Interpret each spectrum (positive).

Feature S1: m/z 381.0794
85.0283:5[C4H5O2+] 97.0291:9[C5H5O2+] 132.9612:6 174.9680:13 186.9683:10 198.9686:6 203.0528:100[C6H12NaO6+ (C9H6O4 lost)] 216.9765:5 234.9881:21 277.0004:15 381.0800:29[C15H18NaO10+ precursor]
Annotation?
Best ion formula, uncertain: C15H18NaO10+. (p = 0.71). Observed at 0.2 min.

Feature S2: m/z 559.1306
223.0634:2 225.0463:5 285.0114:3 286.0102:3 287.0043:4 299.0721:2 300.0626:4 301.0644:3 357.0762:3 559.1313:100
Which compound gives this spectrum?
Reads as siloxane background ion. A better scan would help confirm this. (p = 0.93). Observed at 8.9 min.

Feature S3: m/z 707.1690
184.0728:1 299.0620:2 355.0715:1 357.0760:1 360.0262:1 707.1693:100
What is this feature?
Reads as siloxane background ion. A better scan would help confirm this. (p = 0.93). Observed at 10.0 min.

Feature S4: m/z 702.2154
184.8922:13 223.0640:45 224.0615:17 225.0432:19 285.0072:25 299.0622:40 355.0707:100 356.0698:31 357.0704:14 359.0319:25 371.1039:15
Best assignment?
Reads as siloxane background ion. (p = 0.95). Observed at 10.0 min.

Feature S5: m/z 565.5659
281.2915:11 282.2796:79[C18H36NO+] 283.2801:13 299.3062:23[C18H39N2O+] 300.3065:4 309.3238:12 310.3101:100[C20H40NO+] 311.3145:20 327.3365:27[C20H43N2O+] 328.3409:7 565.5695:5[C36H73N2O2+ precursor]
Best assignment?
Tentatively N-[2-(hexadecanoylamino)ethyl]octadecanamide, CCCCCCCCCCCCCCCCCC(=O)NCCNC(=O)CCCCCCCCCCCCCCC or a related isomer (C36H72N2O2, [M+H]+). Likely class: Fatty Acyls. (p = 0.52). Observed at 10.0 min.
Structure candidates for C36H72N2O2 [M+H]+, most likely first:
N-[2-(hexadecanoylamino)ethyl]octadecanamide, CCCCCCCCCCCCCCCCCC(=O)NCCNC(=O)CCCCCCCCCCCCCCC (0.43)
none of these (0.57)

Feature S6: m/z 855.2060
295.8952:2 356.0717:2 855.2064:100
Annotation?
Reads as siloxane background ion. A better scan would help confirm this. (p = 0.93). Observed at 10.9 min.

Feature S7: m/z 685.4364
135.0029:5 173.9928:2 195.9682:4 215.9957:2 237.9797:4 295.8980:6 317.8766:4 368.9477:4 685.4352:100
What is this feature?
The ion is C42H63NaO4P+. Another ion of the same compound would help confirm this. Observed at 11.8 min.

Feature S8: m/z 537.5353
87.9754:2 135.0026:1 173.9893:1 237.9808:1 254.2489:1 281.2957:13[C18H37N2+] 282.2787:100[C18H36NO+] 283.2820:21 284.2852:3 299.3044:16[C18H39N2O+] 300.3079:3 310.3099:1 537.5330:3[C34H69N2O2+ precursor]
What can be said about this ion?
Tentatively N-[2-(hexadecanoylamino)ethyl]hexadecanamide, CCCCCCCCCCCCCCCC(=O)NCCNC(=O)CCCCCCCCCCCCCCC or a related isomer (C34H68N2O2, [M+H]+). Likely class: Fatty Acyls. (p = 0.68). Observed at 11.9 min.
Structure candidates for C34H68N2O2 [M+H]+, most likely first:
N-[2-(hexadecanoylamino)ethyl]hexadecanamide, CCCCCCCCCCCCCCCC(=O)NCCNC(=O)CCCCCCCCCCCCCCC (0.68)
none of these (0.32)

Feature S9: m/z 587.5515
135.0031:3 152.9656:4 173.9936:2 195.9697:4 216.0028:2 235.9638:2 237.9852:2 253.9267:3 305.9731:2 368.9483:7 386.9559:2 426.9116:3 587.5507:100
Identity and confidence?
Best ion formula, uncertain: C36H72N2NaO2+. Another ion of the same compound would help confirm this. Observed at 13.0 min.

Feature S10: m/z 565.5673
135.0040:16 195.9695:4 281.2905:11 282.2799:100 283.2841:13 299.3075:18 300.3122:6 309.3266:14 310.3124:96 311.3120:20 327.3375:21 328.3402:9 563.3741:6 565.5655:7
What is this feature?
Best ion formula, uncertain: C36H73N2O2+. The call may need more than this one scan. Observed at 13.1 min.

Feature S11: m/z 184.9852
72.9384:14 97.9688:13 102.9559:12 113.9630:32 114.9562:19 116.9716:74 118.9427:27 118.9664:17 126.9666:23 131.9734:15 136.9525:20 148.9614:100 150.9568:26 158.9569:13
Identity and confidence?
Reads as inorganic or metal-containing ion. (p = 0.80). Observed at 13.3 min.

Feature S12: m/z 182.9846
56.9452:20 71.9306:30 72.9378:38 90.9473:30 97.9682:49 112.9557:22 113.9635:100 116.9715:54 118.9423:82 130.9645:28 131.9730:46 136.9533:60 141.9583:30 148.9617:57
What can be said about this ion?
Reads as inorganic or metal-containing ion. (p = 0.80). Observed at 13.3 min.

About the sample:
Instrument: maXis
Run type: blank
Method: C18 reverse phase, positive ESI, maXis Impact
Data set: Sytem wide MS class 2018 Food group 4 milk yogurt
Tags: yogurt, milk, food, GFOP
